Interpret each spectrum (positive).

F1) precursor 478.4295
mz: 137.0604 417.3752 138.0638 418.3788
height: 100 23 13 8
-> Tentative formulas, best first: C30H56NO3+ (55% of fragment height). The first would be C30H55NO3 as [M+H]+. If C30H56NO3+: fragments: 417.3752 C28H49O2+, 137.0604 C8H9O2+. Retention time: 8.6 min.

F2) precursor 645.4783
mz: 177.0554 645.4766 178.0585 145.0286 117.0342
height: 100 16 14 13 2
ann: [C10H9O3+] [C39H65O7+ (precursor)] - [C9H5O2+] -
-> Best ion formula, uncertain: C39H65O7+. (p = 0.87). Retention time: 8.6 min.

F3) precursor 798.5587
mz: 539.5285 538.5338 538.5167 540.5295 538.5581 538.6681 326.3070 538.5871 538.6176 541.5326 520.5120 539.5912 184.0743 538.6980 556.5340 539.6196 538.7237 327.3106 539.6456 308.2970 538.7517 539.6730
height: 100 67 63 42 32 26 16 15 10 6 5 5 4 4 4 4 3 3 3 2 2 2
ann: - - - - [C35H72NO2+] - [C20H40NO2+] - - - [C34H66NO2+] - [C5H15NO4P+] - - - - - - - - -
-> A weak lead: PI-Cer 34:0;O3, C40H80NO12P, [M+H]+. A better scan would help confirm this. (p = 0.67). Retention time: 8.6 min.

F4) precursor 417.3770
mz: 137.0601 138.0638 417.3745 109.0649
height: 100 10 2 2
ann: [C8H9O2+] - [C28H49O2+ (precursor)] -
-> Best ion formula, uncertain: C28H49O2+. (p = 0.67). Retention time: 8.6 min.

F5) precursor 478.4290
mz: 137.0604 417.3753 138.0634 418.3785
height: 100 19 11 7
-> Tentative formulas, best first: C30H56NO3+ (65% of fragment height). The first would be C30H55NO3 as [M+H]+. If C30H56NO3+: main product ions: 417.3753 C28H49O2+, 137.0604 C8H9O2+. Retention time: 8.6 min.

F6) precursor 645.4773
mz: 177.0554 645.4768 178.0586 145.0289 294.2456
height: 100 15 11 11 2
ann: [C10H9O3+] [C39H65O7+ (precursor)] - [C9H5O2+] -
-> Best ion formula, uncertain: C39H65O7+. (p = 0.87). Retention time: 8.6 min.

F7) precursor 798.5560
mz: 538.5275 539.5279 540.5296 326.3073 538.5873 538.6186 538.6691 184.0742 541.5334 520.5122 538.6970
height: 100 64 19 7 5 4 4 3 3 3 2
ann: - - - [C20H40NO2+] - - - - - - -
-> Probably PI-Cer 34:0;O3, C40H80NO12P, as [M+H]+. A better scan would help confirm this. (p = 0.70). Retention time: 8.6 min.

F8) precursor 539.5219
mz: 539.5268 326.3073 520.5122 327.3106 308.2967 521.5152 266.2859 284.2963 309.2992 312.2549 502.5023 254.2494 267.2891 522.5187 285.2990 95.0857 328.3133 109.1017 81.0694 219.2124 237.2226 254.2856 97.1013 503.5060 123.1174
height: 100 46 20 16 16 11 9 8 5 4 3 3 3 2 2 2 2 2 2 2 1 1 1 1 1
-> A weak lead: Cer 34:0;O3, C34H69NO4, [M+H-H2O]+. The selected precursor is its M+1 isotope peak. (p = 0.69) The spectrum may be mixed. Retention time: 8.6 min.

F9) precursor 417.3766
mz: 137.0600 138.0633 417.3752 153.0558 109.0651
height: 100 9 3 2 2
ann: [C8H9O2+] - [C28H49O2+ (precursor)] - -
-> Best ion formula, uncertain: C28H49O2+. (p = 0.67). Retention time: 8.7 min.

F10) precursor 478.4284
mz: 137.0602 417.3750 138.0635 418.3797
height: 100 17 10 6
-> Tentative formulas, best first: C30H56NO3+ (81% of fragment height). The first would be C30H55NO3 as [M+H]+. If C30H56NO3+: main product ions: 417.3750 C28H49O2+, 137.0602 C8H9O2+. Retention time: 8.7 min.

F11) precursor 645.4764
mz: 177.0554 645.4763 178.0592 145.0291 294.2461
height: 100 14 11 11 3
ann: [C10H9O3+] [C39H65O7+ (precursor)] - [C9H5O2+] -
-> Best ion formula, uncertain: C39H65O7+. (p = 0.87). Retention time: 8.7 min.

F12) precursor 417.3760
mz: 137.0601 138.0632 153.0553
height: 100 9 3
ann: [C8H9O2+] - -
-> Best ion formula, uncertain: C28H49O2+. (p = 0.67). Retention time: 8.7 min.

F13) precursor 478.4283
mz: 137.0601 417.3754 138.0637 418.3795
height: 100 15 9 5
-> Tentative formulas, best first: C30H56NO3+ (81% of fragment height). The first would be C30H55NO3 as [M+H]+. If C30H56NO3+: assigned ions: 417.3754 C28H49O2+, 137.0601 C8H9O2+. Retention time: 8.7 min.

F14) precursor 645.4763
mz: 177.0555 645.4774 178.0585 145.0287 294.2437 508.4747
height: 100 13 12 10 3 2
ann: [C10H9O3+] [C39H65O7+ (precursor)] - [C9H5O2+] - -
-> Best ion formula, uncertain: C39H65O7+. (p = 0.87). Retention time: 8.7 min.

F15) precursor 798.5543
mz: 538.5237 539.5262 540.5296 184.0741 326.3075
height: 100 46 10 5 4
ann: [C34H68NO3+] - - [C5H15NO4P+] -
-> Probably PI-Cer 34:0;O3, C40H80NO12P, as [M+H]+. (p = 0.75). Retention time: 8.7 min.

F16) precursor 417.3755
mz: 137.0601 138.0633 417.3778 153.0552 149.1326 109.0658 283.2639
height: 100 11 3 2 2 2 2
ann: [C8H9O2+] - [C28H49O2+ (precursor)] - - - -
-> Best ion formula, uncertain: C28H49O2+. (p = 0.67). Retention time: 8.7 min.

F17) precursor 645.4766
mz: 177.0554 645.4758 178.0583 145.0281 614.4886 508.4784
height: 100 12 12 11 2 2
ann: [C10H9O3+] [C39H65O7+ (precursor)] - [C9H5O2+] - -
-> Best ion formula, uncertain: C39H65O7+. (p = 0.87). Retention time: 8.7 min.

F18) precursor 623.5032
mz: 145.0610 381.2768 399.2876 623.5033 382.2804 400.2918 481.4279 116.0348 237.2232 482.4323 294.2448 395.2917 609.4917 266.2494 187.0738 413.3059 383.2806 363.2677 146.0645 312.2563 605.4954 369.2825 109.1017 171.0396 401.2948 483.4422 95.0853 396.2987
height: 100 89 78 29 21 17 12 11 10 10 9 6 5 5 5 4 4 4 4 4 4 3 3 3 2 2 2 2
ann: [C5H9N2O3+] [C21H37N2O4+] [C21H39N2O5+] [C36H67N2O6+ (precursor)] - - [C30H57O4+] [C4H6NO3+] [C16H29O+] - [C18H32NO2+] [C22H39N2O4+] - [C17H32NO+] - - - - - - - - - - - - - -
-> [M+H-H2O]+ of C36H68N2O7; a weak lead is CCCCCCCCCCCC(=O)OC(CCCCCCCCCC)CCCCCCCC(=O)NCC(=O)NC(CO)C(=O)O or something close to it. This ion alone may not settle the call. (p = 0.51). Retention time: 8.7 min.

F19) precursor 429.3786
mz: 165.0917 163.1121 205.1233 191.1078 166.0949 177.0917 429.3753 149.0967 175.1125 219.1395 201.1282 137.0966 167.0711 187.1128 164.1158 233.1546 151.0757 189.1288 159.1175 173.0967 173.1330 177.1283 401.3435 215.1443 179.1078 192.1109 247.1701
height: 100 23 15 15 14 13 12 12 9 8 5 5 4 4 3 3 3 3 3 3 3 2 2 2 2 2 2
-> Not annotated. Retention time: 8.7 min.

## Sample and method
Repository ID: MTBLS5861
